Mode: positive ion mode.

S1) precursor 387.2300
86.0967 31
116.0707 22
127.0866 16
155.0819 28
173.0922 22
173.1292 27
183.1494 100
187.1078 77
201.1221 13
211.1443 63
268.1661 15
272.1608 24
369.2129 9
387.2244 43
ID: Low-mass fragments fit 173.0922 C7H13N2O3+, 155.0819 C7H11N2O2+, 127.0866 C6H11N2O+, 116.0707 C5H10NO2+, 86.0967 C5H12N+. Possible markers: 86.0967 (leucine or isoleucine immonium). Retention time: 0.8 min.

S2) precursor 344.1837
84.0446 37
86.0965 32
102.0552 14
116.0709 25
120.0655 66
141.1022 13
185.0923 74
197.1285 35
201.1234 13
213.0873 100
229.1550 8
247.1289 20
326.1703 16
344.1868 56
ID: Low-mass fragments fit 141.1022 C7H13N2O+, 120.0655 C4H10NO3+, 116.0709 C5H10NO2+, 102.0552 C4H8NO2+, 86.0965 C5H12N+, 84.0446 C4H6NO+. Possible markers: 86.0965 (leucine or isoleucine immonium), 84.0446 (glutamate or glutamine fragment). Retention time: 1.6 min.

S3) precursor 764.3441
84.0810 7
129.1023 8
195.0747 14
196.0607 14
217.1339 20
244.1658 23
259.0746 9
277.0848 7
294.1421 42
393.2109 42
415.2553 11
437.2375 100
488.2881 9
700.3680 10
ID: Low-mass fragments fit 129.1023 C6H13N2O+, 84.0810 C5H10N+. Retention time: 1.8 min.

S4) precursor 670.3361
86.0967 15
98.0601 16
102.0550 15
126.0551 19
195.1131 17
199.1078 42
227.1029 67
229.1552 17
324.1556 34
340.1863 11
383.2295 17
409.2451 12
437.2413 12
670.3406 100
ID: Low-mass fragments fit 126.0551 C6H8NO2+, 102.0550 C4H8NO2+, 98.0601 C5H8NO+, 86.0967 C5H12N+. Possible markers: 86.0967 (leucine or isoleucine immonium). Retention time: 1.8 min.

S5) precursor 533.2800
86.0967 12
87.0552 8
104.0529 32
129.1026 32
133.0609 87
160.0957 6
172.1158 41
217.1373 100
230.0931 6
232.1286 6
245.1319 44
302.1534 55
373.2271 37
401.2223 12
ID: Low-mass fragments fit 129.1026 C6H13N2O+, 87.0552 C3H7N2O+, 86.0967 C5H12N+. Formula candidates: C27H41N4O5S+, score 0.21. Retention time: 2.0 min.

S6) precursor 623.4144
86.0967 8 C5H12N+
157.1338 12 C8H17N2O+
183.1492 23 C10H19N2O+
185.1291 9 C9H17N2O2+
211.1434 15 C11H19N2O2+
229.1550 100 C11H21N2O3+
282.1812 30 C14H24N3O3+
367.2706 7
395.2651 4 C20H35N4O4+
439.2900 11 C22H39N4O5+
ID: Tentative composition C31H55N6O7+. This scan alone may not settle the call. Retention time: 3.2 min.

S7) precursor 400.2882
93.9317 4
94.9667 4
104.0528 68 C4H10NS+
133.0315 31 C5H9O2S+
150.0585 100 C5H12NO2S+
193.7986 5
239.8159 4
352.2855 8 C21H38NO3+ (loss of CH4S)
400.2825 6
ID: A weak lead: FA 17:1 amide of methionine, C22H41NO3S, [M+H]+. Retention time: 5.6 min.

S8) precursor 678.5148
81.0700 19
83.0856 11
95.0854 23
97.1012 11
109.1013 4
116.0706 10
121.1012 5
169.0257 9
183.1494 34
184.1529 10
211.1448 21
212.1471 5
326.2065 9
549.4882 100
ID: Low-mass fragments fit 121.1012 C9H13+, 116.0706 C5H10NO2+, 97.1012 C7H13+, 95.0854 C7H11+, 83.0856 C6H11+, 81.0700 C6H9+. Retention time: 5.8 min.

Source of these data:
Organisms in the study include: Pseudomonas, Bacillus
Acquired on: Q Exactive
Study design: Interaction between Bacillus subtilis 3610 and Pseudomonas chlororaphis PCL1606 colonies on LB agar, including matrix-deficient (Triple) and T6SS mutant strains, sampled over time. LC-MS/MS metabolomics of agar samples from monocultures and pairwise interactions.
Time: 72 h
Medium: LB agar
Title: Pseud Bac timecourse 2
